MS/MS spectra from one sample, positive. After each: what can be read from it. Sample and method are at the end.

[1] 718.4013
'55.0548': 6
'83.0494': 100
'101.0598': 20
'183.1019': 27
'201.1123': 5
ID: Small ions: 55.0548 C4H7+. Candidate ion formulas, none certain: C35H60NO14+ (score 0.32, explains 95%). Eluted at 5.3 min.

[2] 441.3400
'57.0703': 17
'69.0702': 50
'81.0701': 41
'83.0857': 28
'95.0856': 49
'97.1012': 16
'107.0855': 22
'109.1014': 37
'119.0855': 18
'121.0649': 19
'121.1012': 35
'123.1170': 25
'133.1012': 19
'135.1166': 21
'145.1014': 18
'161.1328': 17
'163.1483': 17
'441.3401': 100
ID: Candidate ion formulas, none certain: C26H49O3S+ (score 0.62, explains 100%). Under C26H49O3S+: assigned ions: 163.1483 C12H19+, 161.1328 C12H17+, 145.1014 C11H13+, 135.1166 C10H15+, 133.1012 C10H13+, 123.1170 C9H15+, 121.1012 C9H13+, 121.0649 C8H9O+, 119.0855 C9H11+, 109.1014 C8H13+, 107.0855 C8H11+, 97.1012 C7H13+, 95.0856 C7H11+, 83.0857 C6H11+, 81.0701 C6H9+, 69.0702 C5H9+, 57.0703 C4H9+. Eluted at 5.1 min.

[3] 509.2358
'69.0702': 4 "C5H9+"
'81.0701': 5 "C6H9+"
'95.0856': 5 "C7H11+"
'97.1013': 3 "C7H13+"
'107.0856': 4 "C8H11+"
'109.1014': 5 "C8H13+"
'119.0854': 5 "C9H11+"
'121.1011': 4 "C9H13+"
'123.0420': 3 "C5H8NaO2+"
'123.1169': 3 "C9H15+"
'133.1013': 4 "C10H13+"
'209.0786': 17 "C9H14NaO4+"
'223.0944': 26 "C10H16NaO4+"
'309.1306': 42 "C14H22NaO6+"
'310.1352': 3
'323.1469': 23 "C15H24NaO6+"
'409.1835': 19
'509.2367': 100 "C24H38NaO10+ (precursor)"
ID: Likely formula C24H38O10 ([M+Na]+, ion C24H38NaO10+). Another ion of the same compound would help confirm this. Eluted at 4.7 min.

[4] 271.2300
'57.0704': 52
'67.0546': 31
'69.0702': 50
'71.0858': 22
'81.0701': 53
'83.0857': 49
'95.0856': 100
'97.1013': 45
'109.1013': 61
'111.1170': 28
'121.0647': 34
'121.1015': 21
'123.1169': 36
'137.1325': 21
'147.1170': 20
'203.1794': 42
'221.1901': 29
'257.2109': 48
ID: Small ions: 71.0858 C5H11+, 69.0702 C5H9+, 67.0546 C5H7+, 57.0704 C4H9+. Eluted at 4.9 min.

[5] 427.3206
'69.0703': 17 "C5H9+"
'71.0859': 100 "C5H11+"
'81.0701': 25 "C6H9+"
'93.0700': 15 "C7H9+"
'95.0857': 28 "C7H11+"
'107.0855': 20 "C8H11+"
'109.1013': 21 "C8H13+"
'121.1015': 14 "C9H13+"
'123.1170': 16 "C9H15+"
'133.1009': 14 "C10H13+"
'138.0223': 16
'156.0327': 49
'173.0962': 66 "C12H13O+"
'175.1122': 16 "C12H15O+"
'191.1069': 60 "C12H15O2+"
'277.1413': 16
'347.2201': 29
'409.3148': 14
ID: Tentative composition C28H43O3+. Possibly formed in the source. Eluted at 4.2 min.

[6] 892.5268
'55.0548': 10 "C4H7+"
'69.0340': 8 "C4H5O+"
'69.0703': 48 "C5H9+"
'83.0494': 100 "C5H7O+"
'97.0650': 95 "C6H9O+"
'101.0599': 23 "C5H9O2+"
'115.0755': 62 "C6H11O2+"
'129.0909': 3
'183.1019': 20 "C10H15O3+"
'197.1174': 32 "C11H17O3+"
'201.1119': 3
'211.1331': 9 "C12H19O3+"
'215.1281': 10 "C11H19O4+"
'229.1439': 4
ID: Tentative composition C44H78NO17+. Eluted at 5.5 min.

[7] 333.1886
'55.0548': 8 "C4H7+"
'67.0546': 4 "C5H7+"
'69.0702': 5 "C5H9+"
'74.0604': 6
'81.0701': 9 "C6H9+"
'83.0493': 15 "C5H7O+"
'83.0857': 4 "C6H11+"
'91.0544': 4 "C7H7+"
'95.0856': 10 "C7H11+"
'101.0598': 12 "C5H9O2+"
'105.0336': 11 "C7H5O+"
'107.0857': 5 "C8H11+"
'109.1014': 6 "C8H13+"
'115.0755': 23 "C6H11O2+"
'121.1013': 4
'133.1012': 4 "C10H13+"
'149.0599': 100 "C9H9O2+"
'150.0633': 21
ID: Tentative composition C16H29O7+. A better scan would help confirm this. Eluted at 4.0 min.

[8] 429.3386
'69.0703': 20 "C5H9+"
'71.0859': 60 "C5H11+"
'81.0701': 22 "C6H9+"
'93.0700': 25 "C7H9+"
'95.0856': 24 "C7H11+"
'107.0856': 22 "C8H11+"
'109.1014': 17 "C8H13+"
'115.0365': 14
'121.1015': 18 "C9H13+"
'133.1011': 13 "C10H13+"
'135.1171': 15 "C10H15+"
'139.0756': 24 "C8H11O2+"
'163.1488': 15 "C12H19+"
'209.1537': 16 "C13H21O2+"
'333.2423': 18 "C21H33O3+ (C7H12 lost)"
'349.2352': 29
'411.3288': 24 "C28H43O2+ (H2O lost)"
'429.3365': 100 "C28H45O3+ (precursor)"
ID: Tentative composition C28H45O3+. Eluted at 4.7 min.

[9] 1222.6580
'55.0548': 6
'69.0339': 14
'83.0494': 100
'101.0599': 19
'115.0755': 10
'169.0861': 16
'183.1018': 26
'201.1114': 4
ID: Small ions: 69.0339 C4H5O+, 55.0548 C4H7+. Eluted at 5.6 min.

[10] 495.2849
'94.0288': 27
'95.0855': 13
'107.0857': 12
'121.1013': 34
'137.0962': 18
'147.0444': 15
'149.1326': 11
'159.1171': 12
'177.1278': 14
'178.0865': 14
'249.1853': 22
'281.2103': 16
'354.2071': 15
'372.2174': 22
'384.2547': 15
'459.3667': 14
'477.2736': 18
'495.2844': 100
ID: Losses from the precursor: H2O to 477.2736. Small ions: 159.1171 C12H15+, 149.1326 C11H17+, 121.1013 C9H13+, 107.0857 C8H11+, 95.0855 C7H11+. Candidate ion formulas, none certain: C29H39N2O5+ (score 0.47, explains 95%). Eluted at 4.9 min.

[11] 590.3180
'55.0547': 5 "C4H7+"
'69.0339': 33 "C4H5O+"
'71.0859': 8 "C5H11+"
'83.0494': 100 "C5H7O+"
'85.1013': 4 "C6H13+"
'87.0443': 5 "C4H7O2+"
'89.0599': 25 "C4H9O2+"
'101.0599': 15 "C5H9O2+"
'121.0651': 8 "C8H9O+"
'133.0861': 19 "C6H13O3+"
'149.0966': 4
'155.0708': 5 "C8H11O3+"
'165.0914': 5 "C10H13O2+"
'169.0862': 25 "C9H13O3+"
'177.1125': 4
'183.1017': 10 "C10H15O3+"
'187.0969': 5 "C9H15O4+"
'291.2315': 8 "C19H31O2+"
ID: Tentative composition C28H48NO12+. Eluted at 4.8 min.

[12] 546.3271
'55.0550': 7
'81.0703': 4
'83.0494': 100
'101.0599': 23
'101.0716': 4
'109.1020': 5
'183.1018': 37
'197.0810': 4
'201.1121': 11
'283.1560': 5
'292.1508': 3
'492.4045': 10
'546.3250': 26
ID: Candidate ion formulas, none certain: C27H48NO10+ (score 0.60, explains 85%). Under C27H48NO10+: main product ions: 283.1560 C15H23O5+, 201.1121 C10H17O4+, 183.1018 C10H15O3+, 109.1020 C8H13+, 101.0599 C5H9O2+, 83.0494 C5H7O+, 55.0550 C4H7+. Eluted at 4.9 min.

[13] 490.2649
'55.0548': 6 "C4H7+"
'69.0339': 50 "C4H5O+"
'83.0494': 100 "C5H7O+"
'87.0442': 3
'101.0599': 17 "C5H9O2+"
'155.0706': 7 "C8H11O3+"
'169.0862': 26 "C9H13O3+"
'183.1019': 8 "C10H15O3+"
'187.0966': 4 "C9H15O4+"
ID: Likely formula C23H36O10 ([M+NH4]+, ion C23H40NO10+). Eluted at 4.5 min.

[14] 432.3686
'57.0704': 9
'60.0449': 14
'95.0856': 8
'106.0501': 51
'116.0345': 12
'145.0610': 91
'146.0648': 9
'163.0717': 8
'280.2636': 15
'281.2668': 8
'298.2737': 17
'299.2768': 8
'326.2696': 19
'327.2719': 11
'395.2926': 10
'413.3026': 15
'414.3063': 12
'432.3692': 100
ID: Small ions: 116.0345 C4H6NO3+, 106.0501 C3H8NO3+, 95.0856 C7H11+, 60.0449 C2H6NO+, 57.0704 C4H9+. Eluted at 4.3 min.

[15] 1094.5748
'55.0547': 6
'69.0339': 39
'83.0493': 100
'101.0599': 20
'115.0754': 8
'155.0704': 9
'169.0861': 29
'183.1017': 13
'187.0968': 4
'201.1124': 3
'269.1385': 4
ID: Small ions: 69.0339 C4H5O+, 55.0547 C4H7+. Eluted at 5.3 min.

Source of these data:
Source given for the study: environmental samples
Instrument: Q Exactive
Preparation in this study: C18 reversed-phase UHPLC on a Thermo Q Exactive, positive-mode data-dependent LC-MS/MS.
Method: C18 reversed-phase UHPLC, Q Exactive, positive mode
Data set: EMP 500 Metabolomics
Accession: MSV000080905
